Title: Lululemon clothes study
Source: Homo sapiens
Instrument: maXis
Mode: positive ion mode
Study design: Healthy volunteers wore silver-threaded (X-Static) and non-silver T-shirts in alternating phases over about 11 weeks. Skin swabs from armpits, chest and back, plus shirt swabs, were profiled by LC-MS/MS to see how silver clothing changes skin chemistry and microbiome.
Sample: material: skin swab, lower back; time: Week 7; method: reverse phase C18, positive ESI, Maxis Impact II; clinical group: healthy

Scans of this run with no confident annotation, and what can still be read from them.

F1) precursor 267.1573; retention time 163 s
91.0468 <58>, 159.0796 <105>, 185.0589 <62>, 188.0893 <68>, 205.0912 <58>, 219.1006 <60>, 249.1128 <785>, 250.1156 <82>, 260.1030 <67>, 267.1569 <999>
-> Ion formula probably C15H23O4+. A better scan would help confirm this.

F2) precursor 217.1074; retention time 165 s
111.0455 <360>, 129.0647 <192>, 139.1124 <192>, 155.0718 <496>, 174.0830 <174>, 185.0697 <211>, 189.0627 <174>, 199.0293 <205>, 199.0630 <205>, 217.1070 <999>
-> Ion formula C10H17O5+; adduct and structure open. A better scan would help confirm this.

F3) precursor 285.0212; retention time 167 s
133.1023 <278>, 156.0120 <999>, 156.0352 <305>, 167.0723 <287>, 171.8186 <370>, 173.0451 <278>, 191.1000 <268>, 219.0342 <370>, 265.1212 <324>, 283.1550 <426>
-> Ion formula C10H10ClN4O2S+; adduct and structure open. A better scan would help confirm this. Much of the strong signal is not assigned to this ion.

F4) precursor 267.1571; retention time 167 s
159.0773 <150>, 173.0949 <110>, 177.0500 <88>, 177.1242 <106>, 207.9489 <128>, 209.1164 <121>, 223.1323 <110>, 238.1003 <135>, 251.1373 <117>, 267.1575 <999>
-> Ion formula probably C15H23O4+. A better scan would help confirm this.

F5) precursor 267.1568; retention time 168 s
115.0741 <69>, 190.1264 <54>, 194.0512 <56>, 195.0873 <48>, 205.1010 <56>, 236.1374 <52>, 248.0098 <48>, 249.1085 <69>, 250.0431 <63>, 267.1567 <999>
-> Ion formula probably C15H23O4+. A better scan would help confirm this.

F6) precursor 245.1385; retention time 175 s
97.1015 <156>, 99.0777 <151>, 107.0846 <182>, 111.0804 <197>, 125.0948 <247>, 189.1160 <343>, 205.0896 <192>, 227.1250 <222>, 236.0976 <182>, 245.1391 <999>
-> Ion formula probably C12H21O5+. A better scan would help confirm this.

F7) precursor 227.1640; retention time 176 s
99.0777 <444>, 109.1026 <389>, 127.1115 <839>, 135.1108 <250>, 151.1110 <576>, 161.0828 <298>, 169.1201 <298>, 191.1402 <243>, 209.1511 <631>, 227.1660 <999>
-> Ion formula probably C13H23O3+.

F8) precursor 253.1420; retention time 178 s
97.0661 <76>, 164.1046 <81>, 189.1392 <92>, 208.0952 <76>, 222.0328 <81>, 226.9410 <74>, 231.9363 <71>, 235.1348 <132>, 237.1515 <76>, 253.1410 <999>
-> Ion formula probably C12H22NaO4+. A better scan would help confirm this.

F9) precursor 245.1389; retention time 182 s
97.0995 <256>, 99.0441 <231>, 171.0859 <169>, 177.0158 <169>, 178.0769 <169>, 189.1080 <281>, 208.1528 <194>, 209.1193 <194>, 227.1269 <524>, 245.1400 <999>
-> Ion formula probably C12H21O5+. A better scan would help confirm this. Much of the strong signal is not assigned to this ion.

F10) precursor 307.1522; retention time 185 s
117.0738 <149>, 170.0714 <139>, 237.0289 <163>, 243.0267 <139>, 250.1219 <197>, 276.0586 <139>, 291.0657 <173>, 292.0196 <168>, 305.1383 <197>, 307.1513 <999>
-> Ion formula probably C17H23O5+. A better scan would help confirm this. Much of the strong signal is not assigned to this ion.

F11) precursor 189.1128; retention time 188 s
77.0428 <33>, 83.0843 <54> (C6H11+), 97.1019 <125> (C7H13+ (loss of C2H4O4)), 98.1085 <35>, 125.0965 <267> (C8H13O+ (loss of CH2O2 + H2O)), 126.0989 <79>, 143.1090 <48>, 171.1038 <171>, 179.1249 <35>, 189.1124 <999> (precursor)
-> Ion C9H17O4+, likely [M+H]+ of C9H16O4; structure open. A better scan would help confirm this. Confidence 0.89.

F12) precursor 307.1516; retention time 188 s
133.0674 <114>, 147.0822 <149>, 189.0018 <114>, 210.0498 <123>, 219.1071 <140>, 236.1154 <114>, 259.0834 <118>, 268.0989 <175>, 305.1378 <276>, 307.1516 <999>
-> Ion formula probably C17H23O5+. A better scan would help confirm this.

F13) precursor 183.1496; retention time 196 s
83.0463 <37>, 85.0675 <41>, 100.0739 <73> (C5H10NO+ (loss of C5H9N)), 131.9733 <47>, 156.0971 <47>, 156.1383 <553> (C9H18NO+ (loss of HCN)), 157.0989 <37>, 159.9708 <63>, 161.0169 <39>, 183.1488 <999> (precursor)
-> Ion C10H19N2O+, likely [M+H]+ of C10H18N2O; structure open. A better scan would help confirm this. Confidence 0.92.

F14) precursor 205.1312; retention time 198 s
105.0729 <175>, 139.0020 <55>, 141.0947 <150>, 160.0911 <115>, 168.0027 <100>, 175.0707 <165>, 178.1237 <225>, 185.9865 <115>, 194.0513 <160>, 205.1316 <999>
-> Ion formula probably C10H18N2NaO+. A better scan would help confirm this.

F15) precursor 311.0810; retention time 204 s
155.0690 <57>, 156.0110 <146> (C6H6NO2S+), 156.0774 <154> (C6H10N3O2+), 157.0768 <74> (C10H9N2+), 215.0939 <72>, 236.0306 <50>, 245.1051 <97> (C12H13N4O2+ (loss of H2O2S)), 293.2121 <82>, 293.9013 <50>, 311.0830 <999> (precursor)
-> Tentatively Sulfadimethoxine, COc1cc(NS(=O)(=O)c2ccc(N)cc2)nc(OC)n1 (C12H14N4O4S, [M+H]+). Likely class: Benzene and substituted derivatives. Confidence 0.56.
Structure candidates for C12H14N4O4S [M+H]+, most likely first: Sulfadimethoxine, COc1cc(NS(=O)(=O)c2ccc(N)cc2)nc(OC)n1: 0.56; Sulfadoxine, COc1ncnc(NS(=O)(=O)c2ccc(N)cc2)c1OC: 0.18; sulphamoprine, COc1cc(OC)nc(NS(=O)(=O)c2ccc(N)cc2)n1: 0.05; something else: 0.21

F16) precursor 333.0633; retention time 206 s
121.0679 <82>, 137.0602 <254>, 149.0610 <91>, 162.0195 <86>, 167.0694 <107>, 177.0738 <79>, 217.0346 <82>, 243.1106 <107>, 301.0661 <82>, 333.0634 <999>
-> Ion formula C12H14N4NaO4S+; adduct and structure open. This ion alone may not settle the call.

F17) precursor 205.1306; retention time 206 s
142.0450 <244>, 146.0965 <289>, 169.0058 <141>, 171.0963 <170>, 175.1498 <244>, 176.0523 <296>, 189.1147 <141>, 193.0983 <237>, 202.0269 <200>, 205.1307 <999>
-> Ion formula probably C10H18N2NaO+. A better scan would help confirm this. Much of the strong signal is not assigned to this ion.

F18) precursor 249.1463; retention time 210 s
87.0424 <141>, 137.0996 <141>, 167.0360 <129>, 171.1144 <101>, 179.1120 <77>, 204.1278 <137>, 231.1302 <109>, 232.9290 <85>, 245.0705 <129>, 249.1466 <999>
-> Ion formula C13H22NaO3+; adduct and structure open. This ion alone may not settle the call.

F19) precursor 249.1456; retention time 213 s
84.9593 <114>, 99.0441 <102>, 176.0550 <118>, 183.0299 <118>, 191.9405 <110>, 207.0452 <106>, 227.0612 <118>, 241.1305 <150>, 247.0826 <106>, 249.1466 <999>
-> Ion formula probably C13H22NaO3+. This ion alone may not settle the call.

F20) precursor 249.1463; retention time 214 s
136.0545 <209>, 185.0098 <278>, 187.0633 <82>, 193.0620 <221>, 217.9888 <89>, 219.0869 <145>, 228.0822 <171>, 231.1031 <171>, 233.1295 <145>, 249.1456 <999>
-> Ion formula probably C13H22NaO3+. This ion alone may not settle the call.

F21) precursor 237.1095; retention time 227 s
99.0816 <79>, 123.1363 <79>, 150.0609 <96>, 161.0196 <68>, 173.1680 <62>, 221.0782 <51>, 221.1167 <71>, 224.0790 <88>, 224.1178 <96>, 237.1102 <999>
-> Ion formula C11H18NaO4+; adduct and structure open. This ion alone may not settle the call.

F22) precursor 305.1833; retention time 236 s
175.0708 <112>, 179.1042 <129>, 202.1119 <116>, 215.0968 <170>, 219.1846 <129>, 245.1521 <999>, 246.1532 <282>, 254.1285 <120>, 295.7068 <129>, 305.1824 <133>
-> Neutral losses: C3H2O3 to 219.1846. Formula: undetermined. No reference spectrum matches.

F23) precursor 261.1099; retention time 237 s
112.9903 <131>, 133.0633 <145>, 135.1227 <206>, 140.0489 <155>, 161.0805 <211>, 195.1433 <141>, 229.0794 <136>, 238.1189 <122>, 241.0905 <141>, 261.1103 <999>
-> Ion formula probably C13H18NaO4+. This ion alone may not settle the call.

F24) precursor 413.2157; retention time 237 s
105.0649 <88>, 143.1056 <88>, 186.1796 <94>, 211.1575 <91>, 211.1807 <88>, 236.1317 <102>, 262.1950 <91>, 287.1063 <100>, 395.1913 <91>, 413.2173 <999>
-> Ion formula probably C19H34NaO8+. This ion alone may not settle the call.

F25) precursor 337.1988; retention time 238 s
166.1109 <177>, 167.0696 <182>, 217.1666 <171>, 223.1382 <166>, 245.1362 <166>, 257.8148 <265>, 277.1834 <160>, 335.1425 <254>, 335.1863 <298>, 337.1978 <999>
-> Ion formula probably C15H25N6O3+. A better scan would help confirm this.

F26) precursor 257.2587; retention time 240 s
156.1444 <24>, 189.0897 <53>, 197.1146 <26>, 212.1160 <22>, 212.2011 <999> (C13H26NO+ (loss of C2H7N)), 213.2032 <134>, 214.9270 <30>, 225.1503 <30>, 228.0612 <30>, 257.2587 <961> (precursor)
-> Tentatively N-[3-(dimethylamino)propyl]decanamide, CCCCCCCCCC(=O)NCCCN(C)C (C15H32N2O, [M+H]+). Confidence 0.67.
Structure candidates for C15H32N2O [M+H]+, most likely first: N-[3-(dimethylamino)propyl]decanamide, CCCCCCCCCC(=O)NCCCN(C)C: 0.67; something else: 0.33

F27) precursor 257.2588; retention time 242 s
87.1000 <32>, 137.1392 <28>, 155.1454 <66>, 163.0780 <58>, 211.9218 <33>, 212.2005 <636> (C13H26NO+ (loss of C2H7N)), 213.2030 <158>, 215.0907 <34>, 253.1228 <41>, 257.2592 <999> (precursor)
-> Ion formula probably C15H33N2O+. A better scan would help confirm this. Confidence 0.81.

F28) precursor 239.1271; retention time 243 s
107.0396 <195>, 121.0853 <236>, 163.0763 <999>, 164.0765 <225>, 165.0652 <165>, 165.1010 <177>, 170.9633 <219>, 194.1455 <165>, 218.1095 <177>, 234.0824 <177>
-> Ion formula C13H19O4+; adduct and structure open. A better scan would help confirm this.

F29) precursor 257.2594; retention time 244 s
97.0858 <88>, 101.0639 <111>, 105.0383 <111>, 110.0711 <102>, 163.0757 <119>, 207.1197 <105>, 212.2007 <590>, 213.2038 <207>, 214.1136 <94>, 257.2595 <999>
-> Ion formula C15H33N2O+; adduct and structure open. A better scan would help confirm this.

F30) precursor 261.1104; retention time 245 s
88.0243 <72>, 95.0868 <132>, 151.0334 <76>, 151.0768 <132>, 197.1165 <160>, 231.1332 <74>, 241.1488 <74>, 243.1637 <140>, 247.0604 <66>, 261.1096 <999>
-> Ion formula probably C13H18NaO4+. This ion alone may not settle the call.

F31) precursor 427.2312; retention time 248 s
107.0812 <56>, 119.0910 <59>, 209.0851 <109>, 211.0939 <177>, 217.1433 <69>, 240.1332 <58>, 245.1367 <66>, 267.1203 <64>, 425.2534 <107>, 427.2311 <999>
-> Ion formula C20H36NaO8+; adduct and structure open. This ion alone may not settle the call.

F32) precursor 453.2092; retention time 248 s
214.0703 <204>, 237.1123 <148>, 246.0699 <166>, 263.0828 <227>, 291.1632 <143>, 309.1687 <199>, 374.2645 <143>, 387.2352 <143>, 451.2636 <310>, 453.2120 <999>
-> Ion formula probably C21H34NaO9+. This ion alone may not settle the call.

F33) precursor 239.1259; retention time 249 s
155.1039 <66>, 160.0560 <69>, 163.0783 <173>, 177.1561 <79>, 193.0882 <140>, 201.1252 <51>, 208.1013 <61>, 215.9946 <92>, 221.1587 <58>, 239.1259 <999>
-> Ion formula C13H19O4+; adduct and structure open. A better scan would help confirm this.

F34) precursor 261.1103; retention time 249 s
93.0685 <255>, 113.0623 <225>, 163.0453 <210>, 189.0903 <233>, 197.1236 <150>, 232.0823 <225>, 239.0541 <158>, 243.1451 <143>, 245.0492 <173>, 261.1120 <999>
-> Ion formula probably C13H18NaO4+. This ion alone may not settle the call.
